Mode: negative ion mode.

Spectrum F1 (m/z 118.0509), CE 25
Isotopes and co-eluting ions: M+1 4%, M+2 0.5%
74.025 100 C2H4NO2- glycinate
118.051 53 C4H8NO3- precursor
72.009 8 C2H2NO2- loss of C2H6O
Identity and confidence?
[M-H]- of C4H9NO3, probably threonine, CC(O)C(N)C(=O)O. RT = 4.2 min.
Structure candidates for C4H9NO3 [M-H]-, most likely first: 80% threonine, CC(O)C(N)C(=O)O; 4% 1-amino-1,3-dihydroxybutan-2-one, CC(O)C(=O)C(N)O; 16% not listed

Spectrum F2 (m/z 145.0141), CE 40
66.010 100
71.014 94 C3H3O2- loss of C2H2O3
145.015 93 C5H5O5- precursor
115.004 56 C4H3O4- loss of CH2O
87.009 44 C3H3O3- loss of C2H2O2
59.014 43 C2H3O2- loss of C3H2O3
118.016 25
117.021 25
101.061 23
71.051 22
What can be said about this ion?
The ion is C5H5O5-. The spectrum may be mixed. RT = 4.2 min

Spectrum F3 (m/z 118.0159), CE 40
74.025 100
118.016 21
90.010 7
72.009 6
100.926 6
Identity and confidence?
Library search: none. Formula: undetermined. By mass alone: 74.025 C2H4NO2-, 72.009 C2H2NO2-. The spectrum may be mixed. RT = 4.2 min

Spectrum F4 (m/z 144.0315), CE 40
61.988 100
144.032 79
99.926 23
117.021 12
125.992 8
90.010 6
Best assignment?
Tentative composition C6H2N5-. The spectrum may be mixed. RT = 4.2 min

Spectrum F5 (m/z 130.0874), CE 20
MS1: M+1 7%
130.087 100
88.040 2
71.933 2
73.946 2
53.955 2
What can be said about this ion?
The ion is C6H12NO2-. RT = 4.2 min

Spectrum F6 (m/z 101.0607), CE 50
55.019 100 C3H3O- loss of C2H6O
101.061 76 C5H9O2- precursor
73.030 41 C3H5O2- loss of C2H4
59.014 40 C2H3O2- loss of C3H6
83.014 22
67.969 17
Identity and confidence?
[M-H]- of C5H10O2; best candidate, uncertain: Ethyl propionate, CCOC(=O)CC. The spectrum may be mixed. RT = 4.2 min.
Structure candidates for C5H10O2 [M-H]-, most likely first: 64% Ethyl propionate, CCOC(=O)CC; 4% 2-methylbutanoate, CCC(C)C(=O)O; 32% not listed

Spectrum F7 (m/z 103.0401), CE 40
59.014 100 C2H3O2- loss of C2H4O
76.007 23
103.041 21 C4H7O3- precursor
Best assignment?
The ion is C4H7O3-. This scan alone may not settle the call. The spectrum may be mixed. RT = 4.2 min

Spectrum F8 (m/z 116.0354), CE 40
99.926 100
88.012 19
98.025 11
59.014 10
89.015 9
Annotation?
Tentative composition C4H6NO3-. The spectrum may be mixed. RT = 4.2 min

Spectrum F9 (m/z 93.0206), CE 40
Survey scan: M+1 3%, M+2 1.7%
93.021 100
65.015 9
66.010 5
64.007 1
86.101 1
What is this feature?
C3HN4-; most likely C3H2N4 as [M-H]-. No structure assigned. RT = 4.2 min

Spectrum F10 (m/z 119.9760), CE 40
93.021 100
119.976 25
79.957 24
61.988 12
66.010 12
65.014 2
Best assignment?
The ion is C2H2NO3S-. The spectrum may be mixed. RT = 4.2 min

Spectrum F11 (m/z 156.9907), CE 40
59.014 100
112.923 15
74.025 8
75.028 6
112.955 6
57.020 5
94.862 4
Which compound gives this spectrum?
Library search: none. Formula: undetermined. Mass differences fit H3PO4 to 59.014. By mass alone: 59.014 C2H3O2-. The spectrum may be mixed. RT = 4.3 min

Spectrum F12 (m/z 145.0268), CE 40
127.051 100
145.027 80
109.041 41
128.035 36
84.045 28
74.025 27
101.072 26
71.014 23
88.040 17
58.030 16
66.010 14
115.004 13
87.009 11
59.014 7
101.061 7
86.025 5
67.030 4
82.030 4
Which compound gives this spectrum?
Tentative composition C5HN6-. This scan alone may not settle the call. Some main peaks are unassigned, so the spectrum may be mixed. The spectrum may be mixed. RT = 4.3 min

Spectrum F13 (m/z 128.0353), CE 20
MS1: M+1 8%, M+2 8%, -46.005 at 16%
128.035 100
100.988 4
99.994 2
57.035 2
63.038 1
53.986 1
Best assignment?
Tentative composition C5H6NO3-. RT = 4.3 min

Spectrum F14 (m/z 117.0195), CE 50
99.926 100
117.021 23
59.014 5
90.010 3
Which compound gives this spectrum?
The ion is C4H5O4-. The spectrum may be mixed. RT = 4.3 min

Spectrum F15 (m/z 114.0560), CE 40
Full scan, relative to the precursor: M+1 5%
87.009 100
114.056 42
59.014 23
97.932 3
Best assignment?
C5H8NO2-; most likely C5H9NO2 as [M-H]-. No structure assigned. Some main peaks are unassigned, so the spectrum may be mixed. RT = 4.3 min

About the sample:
Instrument: Thermo Orbitrap Exploris 120
Preparation in this study: Colon (25 mg) homogenised in cold 80% methanol, dried, reconstituted; HILIC ( Premier ZHILIC) on Orbitrap Exploris 120, negative ESI, m/z 70-1050, pooled QC runs.
Run type: pooled QC
Sample metadata: chromatography: HILIC; Premier ZHILIC column (2.1 × 100 mm, 1.7 μm); material: Colon
Data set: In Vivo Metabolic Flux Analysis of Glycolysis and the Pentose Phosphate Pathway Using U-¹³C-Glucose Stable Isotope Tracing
